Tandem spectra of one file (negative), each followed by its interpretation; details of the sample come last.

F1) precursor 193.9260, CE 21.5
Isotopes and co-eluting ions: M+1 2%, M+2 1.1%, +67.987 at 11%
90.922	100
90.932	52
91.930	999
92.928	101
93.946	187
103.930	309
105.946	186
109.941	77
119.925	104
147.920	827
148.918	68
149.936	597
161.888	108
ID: Likely inorganic or metal-containing ion. Confidence 0.80. RT = 27.1 min

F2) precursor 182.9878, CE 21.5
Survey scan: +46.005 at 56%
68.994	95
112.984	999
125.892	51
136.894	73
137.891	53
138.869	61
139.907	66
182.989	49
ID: Likely inorganic or metal-containing ion. Confidence 0.80. RT = 27.0 min

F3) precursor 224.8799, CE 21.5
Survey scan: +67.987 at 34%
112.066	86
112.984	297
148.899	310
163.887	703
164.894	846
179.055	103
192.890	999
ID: Likely inorganic or metal-containing ion. Confidence 0.80. RT = 27.1 min

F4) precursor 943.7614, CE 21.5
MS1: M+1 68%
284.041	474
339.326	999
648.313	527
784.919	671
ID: Likely CCCCCCCCCCCCCCCCCCCCCC(=O)OCC1OC(OC2CCC3(C)C(=CCC4C3CCC3(C)C(C(C)CCC(CC)C(C)C)CCC43)C2)C(O)C(O)C1O or a close isomer (C57H102O7, [M+HCOO]-). Some main peaks are unassigned, so the spectrum may be mixed. RT = 27.1 min

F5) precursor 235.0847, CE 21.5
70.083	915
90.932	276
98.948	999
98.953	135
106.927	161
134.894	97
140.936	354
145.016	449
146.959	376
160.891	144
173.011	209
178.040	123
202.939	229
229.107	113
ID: Likely inorganic or metal-containing ion. A better scan would help confirm this. Confidence 0.78. RT = 27.1 min

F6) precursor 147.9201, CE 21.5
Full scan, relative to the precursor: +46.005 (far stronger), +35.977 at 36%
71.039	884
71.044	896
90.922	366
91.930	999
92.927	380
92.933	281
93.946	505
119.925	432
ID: Likely inorganic or metal-containing ion. A better scan would help confirm this. Confidence 0.78. RT = 27.0 min

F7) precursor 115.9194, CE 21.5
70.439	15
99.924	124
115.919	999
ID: Likely inorganic or metal-containing ion. A better scan would help confirm this. Confidence 0.78. RT = 27.0 min

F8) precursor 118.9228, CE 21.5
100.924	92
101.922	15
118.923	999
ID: Likely inorganic or metal-containing ion. A better scan would help confirm this. Confidence 0.78. The spectrum may be mixed. RT = 27.0 min

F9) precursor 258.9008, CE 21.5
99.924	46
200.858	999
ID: Likely inorganic or metal-containing ion. A better scan would help confirm this. Confidence 0.78. RT = 27.1 min

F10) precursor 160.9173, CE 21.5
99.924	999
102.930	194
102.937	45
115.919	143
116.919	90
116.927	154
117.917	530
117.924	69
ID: Likely inorganic or metal-containing ion. Confidence 0.80. The spectrum may be mixed. RT = 27.0 min

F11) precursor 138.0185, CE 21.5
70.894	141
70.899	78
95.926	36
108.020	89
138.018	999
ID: Likely inorganic or metal-containing ion. A better scan would help confirm this. Confidence 0.78. RT = 27.0 min

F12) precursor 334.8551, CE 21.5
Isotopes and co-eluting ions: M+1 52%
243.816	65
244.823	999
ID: Likely inorganic or metal-containing ion. Confidence 0.65. RT = 27.0 min

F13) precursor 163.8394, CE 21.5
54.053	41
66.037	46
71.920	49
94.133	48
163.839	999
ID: Likely inorganic or metal-containing ion. A better scan would help confirm this. Confidence 0.78. RT = 27.1 min

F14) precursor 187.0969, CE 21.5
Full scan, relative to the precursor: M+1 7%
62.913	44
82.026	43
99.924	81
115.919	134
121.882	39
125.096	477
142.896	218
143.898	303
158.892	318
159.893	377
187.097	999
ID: Likely inorganic or metal-containing ion. A better scan would help confirm this. Confidence 0.78. RT = 27.1 min

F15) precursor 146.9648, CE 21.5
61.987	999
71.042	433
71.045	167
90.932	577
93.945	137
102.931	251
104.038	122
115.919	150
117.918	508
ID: Likely inorganic or metal-containing ion. Confidence 0.80. The spectrum may be mixed. RT = 27.0 min

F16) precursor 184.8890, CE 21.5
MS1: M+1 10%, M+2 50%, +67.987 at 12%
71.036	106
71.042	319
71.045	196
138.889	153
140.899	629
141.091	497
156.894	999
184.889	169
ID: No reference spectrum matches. No formula scored well. Mass differences fit CO to 156.894, CO2 to 140.899. RT = 27.1 min

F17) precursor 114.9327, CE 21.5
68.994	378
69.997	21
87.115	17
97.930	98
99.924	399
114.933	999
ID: Likely inorganic or metal-containing ion. A better scan would help confirm this. Confidence 0.78. RT = 27.0 min

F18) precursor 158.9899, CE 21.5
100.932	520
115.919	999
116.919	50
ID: Likely inorganic or metal-containing ion. Confidence 0.80. The spectrum may be mixed. RT = 27.0 min

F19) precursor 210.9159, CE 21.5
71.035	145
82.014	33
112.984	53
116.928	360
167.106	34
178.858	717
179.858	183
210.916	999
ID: Likely inorganic or metal-containing ion. Confidence 0.80. RT = 27.2 min

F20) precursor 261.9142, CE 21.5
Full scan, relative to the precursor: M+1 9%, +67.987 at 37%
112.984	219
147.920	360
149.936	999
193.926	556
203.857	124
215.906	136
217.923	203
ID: Likely inorganic or metal-containing ion. Confidence 0.80. RT = 27.0 min

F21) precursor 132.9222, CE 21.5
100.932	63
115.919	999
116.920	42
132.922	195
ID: Likely inorganic or metal-containing ion. A better scan would help confirm this. Confidence 0.78. RT = 27.0 min

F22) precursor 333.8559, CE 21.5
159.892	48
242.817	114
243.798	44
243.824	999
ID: Likely inorganic or metal-containing ion. A better scan would help confirm this. Confidence 0.78. RT = 27.0 min

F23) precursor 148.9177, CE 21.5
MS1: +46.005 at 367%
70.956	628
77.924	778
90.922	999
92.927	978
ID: Likely inorganic or metal-containing ion. Confidence 0.65. RT = 27.1 min

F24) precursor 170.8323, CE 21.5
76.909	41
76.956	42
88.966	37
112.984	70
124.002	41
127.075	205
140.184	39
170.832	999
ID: Likely inorganic or metal-containing ion. A better scan would help confirm this. Confidence 0.78. RT = 27.1 min

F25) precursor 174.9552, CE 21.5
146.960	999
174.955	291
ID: Likely inorganic or metal-containing ion. A better scan would help confirm this. Confidence 0.78. RT = 27.2 min

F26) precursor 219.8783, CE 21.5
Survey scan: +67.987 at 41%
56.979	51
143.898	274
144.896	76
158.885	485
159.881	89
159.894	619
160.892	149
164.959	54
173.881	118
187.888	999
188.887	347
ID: Likely inorganic or metal-containing ion. Confidence 0.80. RT = 27.1 min

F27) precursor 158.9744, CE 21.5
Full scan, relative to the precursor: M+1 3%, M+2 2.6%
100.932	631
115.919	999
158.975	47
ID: Likely inorganic or metal-containing ion. Confidence 0.80. RT = 27.0 min

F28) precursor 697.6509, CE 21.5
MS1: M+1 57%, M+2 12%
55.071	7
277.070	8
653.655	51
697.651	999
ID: Best ion formula, uncertain: C47H85O3-. A better scan would help confirm this. RT = 27.0 min

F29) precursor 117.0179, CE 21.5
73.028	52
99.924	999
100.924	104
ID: Likely inorganic or metal-containing ion. A better scan would help confirm this. Confidence 0.78. The spectrum may be mixed. RT = 27.1 min

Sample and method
Organism or sample type: Solanum lycopersicum
Mass spectrometer: Thermo Q Exactive Plus Orbitrap
Sample: treatment: control (no waterlogging); material: roots; method: C30 reversed phase, negative mode; extract: isopropanol/chloroform/methanol lipid extraction; strain: Moneymaker; chromatography: Reversed phase; Thermo Accucore C30 (150 x 2.1mm,2.6um)
Project: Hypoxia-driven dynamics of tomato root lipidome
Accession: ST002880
